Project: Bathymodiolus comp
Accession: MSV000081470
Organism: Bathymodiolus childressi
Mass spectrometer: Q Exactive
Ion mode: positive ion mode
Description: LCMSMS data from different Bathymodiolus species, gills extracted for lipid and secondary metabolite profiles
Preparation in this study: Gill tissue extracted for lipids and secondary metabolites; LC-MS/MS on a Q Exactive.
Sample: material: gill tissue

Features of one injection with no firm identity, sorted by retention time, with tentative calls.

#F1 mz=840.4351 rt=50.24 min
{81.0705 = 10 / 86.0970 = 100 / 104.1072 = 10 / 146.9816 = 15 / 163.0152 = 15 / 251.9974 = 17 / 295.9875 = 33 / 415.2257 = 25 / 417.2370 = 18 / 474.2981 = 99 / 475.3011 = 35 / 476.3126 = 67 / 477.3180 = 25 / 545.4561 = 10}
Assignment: Low-mass fragments fit 104.1072 C5H14NO+, 86.0970 C5H12N+, 81.0705 C6H9+. No confident formula. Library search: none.

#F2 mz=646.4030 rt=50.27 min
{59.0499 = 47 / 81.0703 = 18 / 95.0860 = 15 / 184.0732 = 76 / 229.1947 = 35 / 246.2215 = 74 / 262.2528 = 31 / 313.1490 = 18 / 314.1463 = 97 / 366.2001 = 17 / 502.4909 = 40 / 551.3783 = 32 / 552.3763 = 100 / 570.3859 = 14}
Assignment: Low-mass fragments fit 95.0860 C7H11+, 81.0703 C6H9+. No confident formula. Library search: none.

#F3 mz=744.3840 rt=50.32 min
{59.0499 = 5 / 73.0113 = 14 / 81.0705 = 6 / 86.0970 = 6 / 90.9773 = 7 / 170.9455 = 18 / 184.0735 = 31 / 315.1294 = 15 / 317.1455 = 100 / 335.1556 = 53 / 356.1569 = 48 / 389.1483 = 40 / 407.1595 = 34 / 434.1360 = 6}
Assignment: Low-mass fragments fit 86.0970 C5H12N+, 81.0705 C6H9+. No confident formula. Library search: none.

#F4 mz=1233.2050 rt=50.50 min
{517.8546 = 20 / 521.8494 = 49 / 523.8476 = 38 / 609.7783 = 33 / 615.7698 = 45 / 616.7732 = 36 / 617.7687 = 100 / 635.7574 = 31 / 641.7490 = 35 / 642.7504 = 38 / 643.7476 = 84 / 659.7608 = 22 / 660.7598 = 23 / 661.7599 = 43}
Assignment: No confident formula. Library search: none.

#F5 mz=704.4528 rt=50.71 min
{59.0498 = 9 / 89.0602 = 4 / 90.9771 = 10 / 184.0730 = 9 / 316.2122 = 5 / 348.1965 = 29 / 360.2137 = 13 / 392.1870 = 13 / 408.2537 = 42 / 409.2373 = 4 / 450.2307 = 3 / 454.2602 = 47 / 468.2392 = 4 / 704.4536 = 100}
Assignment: Low-mass fragments fit 89.0602 C4H9O2+, 59.0498 C3H7O+. No confident formula. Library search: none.

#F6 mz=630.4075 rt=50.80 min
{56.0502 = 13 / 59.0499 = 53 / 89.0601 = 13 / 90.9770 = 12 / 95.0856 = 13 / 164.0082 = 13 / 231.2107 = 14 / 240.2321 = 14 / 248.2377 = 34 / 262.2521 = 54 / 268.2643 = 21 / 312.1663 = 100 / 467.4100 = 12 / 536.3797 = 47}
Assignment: Low-mass fragments fit 95.0856 C7H11+, 89.0601 C4H9O2+, 59.0499 C3H7O+. No confident formula. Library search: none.

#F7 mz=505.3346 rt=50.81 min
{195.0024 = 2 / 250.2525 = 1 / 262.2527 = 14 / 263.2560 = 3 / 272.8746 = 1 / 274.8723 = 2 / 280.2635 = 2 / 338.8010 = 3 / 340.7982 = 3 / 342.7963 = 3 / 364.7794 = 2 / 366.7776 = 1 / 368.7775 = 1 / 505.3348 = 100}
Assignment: Best ion formula, uncertain: C24H50NaO9+. Another ion of the same compound would help confirm this.

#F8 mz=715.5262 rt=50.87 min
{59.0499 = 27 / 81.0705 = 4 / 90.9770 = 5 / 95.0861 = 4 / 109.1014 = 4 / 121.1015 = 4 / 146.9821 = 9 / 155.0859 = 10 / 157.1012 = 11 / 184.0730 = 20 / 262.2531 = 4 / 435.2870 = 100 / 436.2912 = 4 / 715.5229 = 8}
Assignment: Low-mass fragments fit 157.1012 C12H13+, 155.0859 C12H11+. Formula candidates: C42H71N2O7+, score 0.09. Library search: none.

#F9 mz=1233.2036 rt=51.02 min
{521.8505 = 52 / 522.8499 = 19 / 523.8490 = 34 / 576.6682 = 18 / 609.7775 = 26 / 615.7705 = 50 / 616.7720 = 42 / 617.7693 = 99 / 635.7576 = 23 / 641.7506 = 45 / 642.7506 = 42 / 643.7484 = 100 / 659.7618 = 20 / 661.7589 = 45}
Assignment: No confident formula. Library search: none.

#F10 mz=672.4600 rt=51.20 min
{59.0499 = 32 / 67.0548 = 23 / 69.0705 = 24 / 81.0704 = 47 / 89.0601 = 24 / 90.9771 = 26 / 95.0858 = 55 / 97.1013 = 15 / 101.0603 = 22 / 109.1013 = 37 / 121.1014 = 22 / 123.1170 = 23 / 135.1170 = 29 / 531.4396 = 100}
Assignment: Composition C36H67NO8P+; not identified further. Likely class: Glycerophospholipids.
Peaks:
135.1170: C10H15+
123.1170: C9H15+
121.1014: C9H13+
109.1013: C8H13+
101.0603: C5H9O2+
97.1013: C7H13+
95.0858: C7H11+
81.0704: C6H9+
69.0705: C5H9+
67.0548: C5H7+
59.0499: C3H7O+

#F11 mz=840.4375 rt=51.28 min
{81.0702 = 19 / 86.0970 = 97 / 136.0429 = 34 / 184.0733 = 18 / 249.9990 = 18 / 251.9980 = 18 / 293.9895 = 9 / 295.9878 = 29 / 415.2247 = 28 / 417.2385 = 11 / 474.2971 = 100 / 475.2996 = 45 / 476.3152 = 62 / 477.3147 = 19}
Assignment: Low-mass fragments fit 86.0970 C5H12N+, 81.0702 C6H9+. No confident formula. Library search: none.

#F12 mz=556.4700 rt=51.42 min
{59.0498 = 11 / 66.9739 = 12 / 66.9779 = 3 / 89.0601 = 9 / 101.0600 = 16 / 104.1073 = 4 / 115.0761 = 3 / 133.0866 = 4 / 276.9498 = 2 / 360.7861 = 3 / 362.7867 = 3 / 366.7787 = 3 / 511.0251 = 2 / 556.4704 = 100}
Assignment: Low-mass fragments fit 133.0866 C6H13O3+, 115.0761 C6H11O2+, 104.1073 C5H14NO+, 101.0600 C5H9O2+, 89.0601 C4H9O2+, 59.0498 C3H7O+. No confident formula. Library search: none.

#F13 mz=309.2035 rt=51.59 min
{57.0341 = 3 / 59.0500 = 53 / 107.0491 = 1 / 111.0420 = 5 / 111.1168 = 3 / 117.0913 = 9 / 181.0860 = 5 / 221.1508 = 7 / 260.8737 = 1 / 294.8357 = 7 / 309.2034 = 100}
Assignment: [M+Na]+ of C16H30O4; a weak lead is 2,2,4-Trimethyl-1,3-pentadienol diisobutyrate, CC(C)C(=O)OCC(C)(C)C(OC(=O)C(C)C)C(C)C or something close to it.
Peaks:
309.2034: C16H30NaO4+ (precursor)
117.0913: C6H13O2+
111.1168: C8H15+
111.0420: C4H8NaO2+
59.0500: C3H7O+
57.0341: C3H5O+
Chance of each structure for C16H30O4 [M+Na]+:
2,2,4-Trimethyl-1,3-pentadienol diisobutyrate, CC(C)C(=O)OCC(C)(C)C(OC(=O)C(C)C)C(C)C: 0.30
none of these: 0.70

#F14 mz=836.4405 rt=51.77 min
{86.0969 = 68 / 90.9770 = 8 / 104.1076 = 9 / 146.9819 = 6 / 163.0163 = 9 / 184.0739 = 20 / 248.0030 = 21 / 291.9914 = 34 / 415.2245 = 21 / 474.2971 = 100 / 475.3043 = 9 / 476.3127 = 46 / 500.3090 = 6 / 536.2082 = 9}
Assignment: Low-mass fragments fit 104.1076 C5H14NO+, 86.0969 C5H12N+. No confident formula. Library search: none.

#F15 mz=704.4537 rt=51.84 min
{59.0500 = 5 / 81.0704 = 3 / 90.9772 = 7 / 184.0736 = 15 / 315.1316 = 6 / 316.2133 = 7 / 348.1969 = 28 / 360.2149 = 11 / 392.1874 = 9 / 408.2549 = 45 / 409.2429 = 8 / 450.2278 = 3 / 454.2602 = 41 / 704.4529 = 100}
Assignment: Low-mass fragments fit 81.0704 C6H9+. No confident formula. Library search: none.

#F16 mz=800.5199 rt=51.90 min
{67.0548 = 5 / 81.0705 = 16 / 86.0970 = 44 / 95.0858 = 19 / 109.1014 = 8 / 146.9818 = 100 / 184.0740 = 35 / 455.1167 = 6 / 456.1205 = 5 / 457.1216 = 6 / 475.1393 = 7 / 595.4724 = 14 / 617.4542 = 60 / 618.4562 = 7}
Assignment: Tentatively the lipid PC 36:6 (C44H76NO8P, [M+Na]+).
Peaks:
146.9818: C2H5NaO4P+
109.1014: C8H13+
95.0858: C7H11+
86.0970: C5H12N+
81.0705: C6H9+
67.0548: C5H7+

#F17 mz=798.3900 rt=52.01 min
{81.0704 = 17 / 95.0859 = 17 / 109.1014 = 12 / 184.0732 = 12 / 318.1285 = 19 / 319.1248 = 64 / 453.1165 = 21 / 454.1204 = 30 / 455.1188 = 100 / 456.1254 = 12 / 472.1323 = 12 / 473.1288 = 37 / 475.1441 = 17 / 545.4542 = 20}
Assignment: Low-mass fragments fit 109.1014 C8H13+, 95.0859 C7H11+, 81.0704 C6H9+. No confident formula. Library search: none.

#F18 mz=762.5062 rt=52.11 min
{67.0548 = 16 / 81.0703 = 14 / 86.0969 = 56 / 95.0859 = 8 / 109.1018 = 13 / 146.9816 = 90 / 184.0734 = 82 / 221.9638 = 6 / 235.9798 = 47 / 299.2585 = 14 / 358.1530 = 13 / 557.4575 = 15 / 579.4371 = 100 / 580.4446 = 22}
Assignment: Composition C41H74NNaO8P+; not identified further. Likely class: Glycerophospholipids.
Peaks:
299.2585: C18H35O3+
146.9816: C2H5NaO4P+
109.1018: C8H13+
95.0859: C7H11+
86.0969: C5H12N+
81.0703: C6H9+
67.0548: C5H7+

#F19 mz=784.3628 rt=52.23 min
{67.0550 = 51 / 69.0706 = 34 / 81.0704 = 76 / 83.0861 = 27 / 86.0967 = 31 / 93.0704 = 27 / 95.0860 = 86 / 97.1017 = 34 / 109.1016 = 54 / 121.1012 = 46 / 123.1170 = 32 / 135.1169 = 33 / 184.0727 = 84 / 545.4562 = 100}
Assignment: Low-mass fragments fit 135.1169 C10H15+, 123.1170 C9H15+, 121.1012 C9H13+, 109.1016 C8H13+, 97.1017 C7H13+, 95.0860 C7H11+, 93.0704 C7H9+, 86.0967 C5H12N+, 83.0861 C6H11+, 81.0704 C6H9+, 69.0706 C5H9+, 67.0550 C5H7+. No confident formula. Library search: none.

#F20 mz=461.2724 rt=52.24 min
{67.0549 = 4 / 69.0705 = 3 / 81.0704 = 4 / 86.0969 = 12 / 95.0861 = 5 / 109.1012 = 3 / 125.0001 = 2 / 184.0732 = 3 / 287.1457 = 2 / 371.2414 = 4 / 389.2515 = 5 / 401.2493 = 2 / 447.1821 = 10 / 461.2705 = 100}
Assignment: Low-mass fragments fit 109.1012 C8H13+, 95.0861 C7H11+, 86.0969 C5H12N+, 81.0704 C6H9+, 69.0705 C5H9+, 67.0549 C5H7+. No confident formula. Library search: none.

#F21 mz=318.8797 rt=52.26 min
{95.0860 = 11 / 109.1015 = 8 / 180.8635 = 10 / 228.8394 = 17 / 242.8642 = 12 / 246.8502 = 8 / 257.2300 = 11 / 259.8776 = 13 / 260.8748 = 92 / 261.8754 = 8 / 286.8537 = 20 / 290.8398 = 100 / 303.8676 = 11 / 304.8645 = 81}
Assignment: Likely inorganic or metal-containing ion.

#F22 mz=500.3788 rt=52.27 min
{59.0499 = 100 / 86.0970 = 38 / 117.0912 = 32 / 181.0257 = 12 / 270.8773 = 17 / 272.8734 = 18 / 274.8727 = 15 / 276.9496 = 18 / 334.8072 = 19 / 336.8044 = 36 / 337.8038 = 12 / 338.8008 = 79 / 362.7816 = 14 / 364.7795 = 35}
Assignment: Best ion formula, uncertain: C24H54NO9+. Some main peaks are unassigned, so the spectrum may be mixed.

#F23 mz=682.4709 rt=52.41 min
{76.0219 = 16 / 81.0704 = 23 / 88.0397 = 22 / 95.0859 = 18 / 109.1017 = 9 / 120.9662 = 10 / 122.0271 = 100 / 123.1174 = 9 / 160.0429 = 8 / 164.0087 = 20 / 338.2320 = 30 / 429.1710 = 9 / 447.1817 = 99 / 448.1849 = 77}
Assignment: Low-mass fragments fit 123.1174 C9H15+, 109.1017 C8H13+, 95.0859 C7H11+, 88.0397 C3H6NO2+, 81.0704 C6H9+. No confident formula. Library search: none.

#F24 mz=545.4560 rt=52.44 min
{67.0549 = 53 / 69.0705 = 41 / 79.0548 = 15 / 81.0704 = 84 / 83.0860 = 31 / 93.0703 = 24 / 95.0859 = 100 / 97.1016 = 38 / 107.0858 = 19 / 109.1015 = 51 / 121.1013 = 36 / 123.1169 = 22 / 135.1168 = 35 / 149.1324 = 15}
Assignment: Best ion formula, uncertain: C35H61O4+.
Peaks:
149.1324: C11H17+
135.1168: C10H15+
123.1169: C9H15+
121.1013: C9H13+
109.1015: C8H13+
107.0858: C8H11+
97.1016: C7H13+
95.0859: C7H11+
93.0703: C7H9+
83.0860: C6H11+
81.0704: C6H9+
79.0548: C6H7+
69.0705: C5H9+
67.0549: C5H7+

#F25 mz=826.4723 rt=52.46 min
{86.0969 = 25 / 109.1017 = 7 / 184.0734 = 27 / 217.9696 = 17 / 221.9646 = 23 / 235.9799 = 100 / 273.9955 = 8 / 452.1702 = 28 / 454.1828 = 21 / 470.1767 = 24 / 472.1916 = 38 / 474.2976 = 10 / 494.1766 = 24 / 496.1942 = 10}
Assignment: Low-mass fragments fit 109.1017 C8H13+, 86.0969 C5H12N+. No confident formula. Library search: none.

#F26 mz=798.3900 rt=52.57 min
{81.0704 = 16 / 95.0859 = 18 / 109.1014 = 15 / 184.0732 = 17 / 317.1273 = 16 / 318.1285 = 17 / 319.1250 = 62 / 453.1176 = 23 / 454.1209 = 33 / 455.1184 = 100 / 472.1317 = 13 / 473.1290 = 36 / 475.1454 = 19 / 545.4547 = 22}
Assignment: Low-mass fragments fit 109.1014 C8H13+, 95.0859 C7H11+, 81.0704 C6H9+. No confident formula. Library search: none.

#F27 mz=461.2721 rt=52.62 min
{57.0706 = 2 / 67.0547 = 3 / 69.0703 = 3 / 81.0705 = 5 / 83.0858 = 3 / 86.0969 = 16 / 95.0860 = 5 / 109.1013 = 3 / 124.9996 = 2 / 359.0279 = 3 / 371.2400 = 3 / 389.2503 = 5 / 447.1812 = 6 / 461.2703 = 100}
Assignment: Low-mass fragments fit 109.1013 C8H13+, 95.0860 C7H11+, 86.0969 C5H12N+, 83.0858 C6H11+, 81.0705 C6H9+, 69.0703 C5H9+, 67.0547 C5H7+, 57.0706 C4H9+. No confident formula. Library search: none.

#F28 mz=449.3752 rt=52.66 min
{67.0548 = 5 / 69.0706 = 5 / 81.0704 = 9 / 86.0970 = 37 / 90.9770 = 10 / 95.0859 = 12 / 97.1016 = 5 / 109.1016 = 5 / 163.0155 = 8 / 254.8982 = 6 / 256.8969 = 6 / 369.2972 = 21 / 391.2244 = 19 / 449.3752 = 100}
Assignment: Low-mass fragments fit 109.1016 C8H13+, 97.1016 C7H13+, 95.0859 C7H11+, 86.0970 C5H12N+, 81.0704 C6H9+, 67.0548 C5H7+. No confident formula. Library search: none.

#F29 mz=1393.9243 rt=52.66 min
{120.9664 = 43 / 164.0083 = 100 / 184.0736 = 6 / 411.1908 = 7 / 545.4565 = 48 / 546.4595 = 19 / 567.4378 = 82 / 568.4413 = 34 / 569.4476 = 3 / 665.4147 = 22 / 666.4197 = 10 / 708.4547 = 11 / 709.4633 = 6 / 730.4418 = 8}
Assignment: Composition C74H136N2NaO16P2+; not identified further. Another ion of the same compound would help confirm this. Some main peaks are unassigned, so the spectrum may be mixed.
